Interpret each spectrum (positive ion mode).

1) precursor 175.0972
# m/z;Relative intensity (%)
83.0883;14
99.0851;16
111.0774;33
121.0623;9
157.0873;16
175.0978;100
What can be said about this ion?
Composition C8H15O4+; not identified further. This scan alone may not settle the call. Retention time: 2.6 min.

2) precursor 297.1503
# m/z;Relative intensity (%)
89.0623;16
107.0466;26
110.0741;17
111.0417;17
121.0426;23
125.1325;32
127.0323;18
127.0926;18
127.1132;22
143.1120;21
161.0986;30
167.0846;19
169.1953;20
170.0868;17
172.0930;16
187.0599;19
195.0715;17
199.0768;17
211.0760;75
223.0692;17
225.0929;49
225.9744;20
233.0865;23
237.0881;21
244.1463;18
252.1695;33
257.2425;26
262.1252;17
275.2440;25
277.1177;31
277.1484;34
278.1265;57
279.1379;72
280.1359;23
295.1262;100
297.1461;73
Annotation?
Tentative composition C19H21O3+. This scan alone may not settle the call. Much of the strong signal is not assigned to this ion. Retention time: 2.7 min.

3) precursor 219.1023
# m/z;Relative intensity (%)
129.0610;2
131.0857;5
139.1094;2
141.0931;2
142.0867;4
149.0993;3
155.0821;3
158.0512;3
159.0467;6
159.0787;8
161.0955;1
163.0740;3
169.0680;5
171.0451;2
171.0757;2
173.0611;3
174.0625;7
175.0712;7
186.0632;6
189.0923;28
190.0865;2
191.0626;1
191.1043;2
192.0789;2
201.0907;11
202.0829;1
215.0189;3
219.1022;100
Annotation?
Tentative composition C13H15O3+. Retention time: 2.7 min.

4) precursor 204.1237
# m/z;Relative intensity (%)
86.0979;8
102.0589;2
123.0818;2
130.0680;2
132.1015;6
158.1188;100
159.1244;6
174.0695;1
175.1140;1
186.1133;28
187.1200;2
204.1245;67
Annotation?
Composition C9H18NO4+; not identified further. This scan alone may not settle the call. Retention time: 2.6 min.

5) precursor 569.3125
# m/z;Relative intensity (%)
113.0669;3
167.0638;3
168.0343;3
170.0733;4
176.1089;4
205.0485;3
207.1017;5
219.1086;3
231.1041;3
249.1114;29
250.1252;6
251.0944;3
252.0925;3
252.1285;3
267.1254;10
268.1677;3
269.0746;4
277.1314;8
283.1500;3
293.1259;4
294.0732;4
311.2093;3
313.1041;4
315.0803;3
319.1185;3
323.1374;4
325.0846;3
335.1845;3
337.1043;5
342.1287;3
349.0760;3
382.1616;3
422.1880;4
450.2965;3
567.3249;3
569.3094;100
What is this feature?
Tentative composition C24H50NaO13+. Another ion of the same compound would help confirm this. Retention time: 2.8 min.

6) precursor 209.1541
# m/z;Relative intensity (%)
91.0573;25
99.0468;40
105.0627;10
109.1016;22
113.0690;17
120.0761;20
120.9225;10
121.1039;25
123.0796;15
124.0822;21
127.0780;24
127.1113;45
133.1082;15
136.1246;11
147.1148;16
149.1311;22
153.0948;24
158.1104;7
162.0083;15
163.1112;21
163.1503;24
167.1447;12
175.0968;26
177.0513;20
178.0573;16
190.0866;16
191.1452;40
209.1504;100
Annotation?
Mass differences fit C2H2O to 167.1447, C2H6O to 163.1112. By mass alone: 109.1016 C8H13+. Retention time: 2.6 min.

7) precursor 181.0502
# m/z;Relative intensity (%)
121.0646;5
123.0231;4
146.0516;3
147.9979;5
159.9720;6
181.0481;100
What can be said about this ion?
Tentative composition C9H9O4+. This scan alone may not settle the call. Retention time: 2.8 min.

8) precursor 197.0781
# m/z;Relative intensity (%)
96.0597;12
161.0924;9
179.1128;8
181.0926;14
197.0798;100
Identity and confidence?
Tentative composition C8H14NaO4+. This scan alone may not settle the call. Retention time: 2.7 min.

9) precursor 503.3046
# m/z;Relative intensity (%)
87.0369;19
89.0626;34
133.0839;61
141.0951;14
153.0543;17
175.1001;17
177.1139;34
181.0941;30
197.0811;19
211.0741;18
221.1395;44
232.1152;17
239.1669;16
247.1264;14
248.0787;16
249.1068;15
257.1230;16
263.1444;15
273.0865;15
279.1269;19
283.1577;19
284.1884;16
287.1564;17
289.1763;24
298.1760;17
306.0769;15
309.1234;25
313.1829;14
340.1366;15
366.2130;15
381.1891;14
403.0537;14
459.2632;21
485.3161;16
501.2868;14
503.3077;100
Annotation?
Composition C22H47O12+; not identified further. This scan alone may not settle the call. Much of the strong signal is not assigned to this ion. Retention time: 2.7 min.

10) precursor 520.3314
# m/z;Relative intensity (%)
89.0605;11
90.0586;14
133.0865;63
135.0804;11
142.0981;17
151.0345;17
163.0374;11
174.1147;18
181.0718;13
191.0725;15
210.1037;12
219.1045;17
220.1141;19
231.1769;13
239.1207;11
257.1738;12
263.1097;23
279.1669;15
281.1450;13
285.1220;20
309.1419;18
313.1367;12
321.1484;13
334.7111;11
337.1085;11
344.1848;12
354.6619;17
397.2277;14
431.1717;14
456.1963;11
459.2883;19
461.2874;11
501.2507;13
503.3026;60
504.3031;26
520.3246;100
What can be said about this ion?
Mass differences fit NH3 to 503.3026. By mass alone: 89.0605 C4H9O2+. Possible markers: 89.0605 (polyethylene glycol unit). Retention time: 2.7 min.

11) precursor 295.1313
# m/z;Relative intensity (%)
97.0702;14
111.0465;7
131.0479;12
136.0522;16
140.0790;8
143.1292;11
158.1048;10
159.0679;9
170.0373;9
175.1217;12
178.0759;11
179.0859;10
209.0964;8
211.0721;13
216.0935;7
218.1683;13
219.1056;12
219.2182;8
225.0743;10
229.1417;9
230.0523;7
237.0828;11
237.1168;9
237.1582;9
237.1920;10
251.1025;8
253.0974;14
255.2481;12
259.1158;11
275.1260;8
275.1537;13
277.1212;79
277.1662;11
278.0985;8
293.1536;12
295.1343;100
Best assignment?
Tentative composition C19H19O3+. Retention time: 2.8 min.

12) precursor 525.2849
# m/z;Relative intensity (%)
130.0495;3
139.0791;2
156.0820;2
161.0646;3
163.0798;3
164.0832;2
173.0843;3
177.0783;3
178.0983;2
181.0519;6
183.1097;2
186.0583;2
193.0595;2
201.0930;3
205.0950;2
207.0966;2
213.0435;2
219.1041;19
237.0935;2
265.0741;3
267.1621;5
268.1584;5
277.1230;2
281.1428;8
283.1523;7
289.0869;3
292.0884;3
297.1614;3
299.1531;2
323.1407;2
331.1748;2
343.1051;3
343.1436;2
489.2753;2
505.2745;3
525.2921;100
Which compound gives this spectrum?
Tentative composition C22H46NaO12+. Another ion of the same compound would help confirm this. Retention time: 2.7 min.

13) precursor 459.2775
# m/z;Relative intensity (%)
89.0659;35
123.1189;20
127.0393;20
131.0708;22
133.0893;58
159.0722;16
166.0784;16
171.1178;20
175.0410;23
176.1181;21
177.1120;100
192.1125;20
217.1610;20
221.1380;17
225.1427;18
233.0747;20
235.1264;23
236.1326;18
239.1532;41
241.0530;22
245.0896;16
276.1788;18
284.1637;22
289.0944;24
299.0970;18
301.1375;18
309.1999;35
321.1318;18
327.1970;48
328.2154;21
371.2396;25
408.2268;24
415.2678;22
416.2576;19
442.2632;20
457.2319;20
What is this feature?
Composition C20H43O11+; not identified further. This scan alone may not settle the call. Retention time: 2.6 min.

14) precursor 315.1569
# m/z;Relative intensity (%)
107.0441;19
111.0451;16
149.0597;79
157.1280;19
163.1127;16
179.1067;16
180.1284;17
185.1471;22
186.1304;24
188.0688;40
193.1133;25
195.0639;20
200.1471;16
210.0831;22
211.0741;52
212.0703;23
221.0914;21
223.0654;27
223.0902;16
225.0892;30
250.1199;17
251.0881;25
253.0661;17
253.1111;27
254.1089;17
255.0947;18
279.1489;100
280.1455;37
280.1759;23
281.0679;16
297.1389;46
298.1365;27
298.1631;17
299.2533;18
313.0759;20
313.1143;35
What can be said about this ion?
Composition C19H23O4+; not identified further. This scan alone may not settle the call. Much of the strong signal is not assigned to this ion. Retention time: 2.7 min.

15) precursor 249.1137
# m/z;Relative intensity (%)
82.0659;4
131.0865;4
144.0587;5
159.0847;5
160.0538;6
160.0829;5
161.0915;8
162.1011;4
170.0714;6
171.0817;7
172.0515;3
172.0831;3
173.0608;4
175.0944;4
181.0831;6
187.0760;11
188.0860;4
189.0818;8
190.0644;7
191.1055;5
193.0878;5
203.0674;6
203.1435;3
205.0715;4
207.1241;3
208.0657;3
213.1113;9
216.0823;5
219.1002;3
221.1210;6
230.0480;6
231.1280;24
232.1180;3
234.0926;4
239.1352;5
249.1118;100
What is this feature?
Tentative composition C14H17O4+. This scan alone may not settle the call. Retention time: 2.6 min.

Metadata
Organism or sample type: Homo sapiens
MS platform: maXis
Preparation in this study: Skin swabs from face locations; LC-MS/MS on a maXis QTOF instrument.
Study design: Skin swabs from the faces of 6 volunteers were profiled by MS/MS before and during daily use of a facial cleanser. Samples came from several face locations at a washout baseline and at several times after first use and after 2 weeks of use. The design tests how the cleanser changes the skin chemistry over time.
Run details: time: day 1, 4 hours after first use; material: facial skin swab; treatment: Colgate facial cleanser
Title: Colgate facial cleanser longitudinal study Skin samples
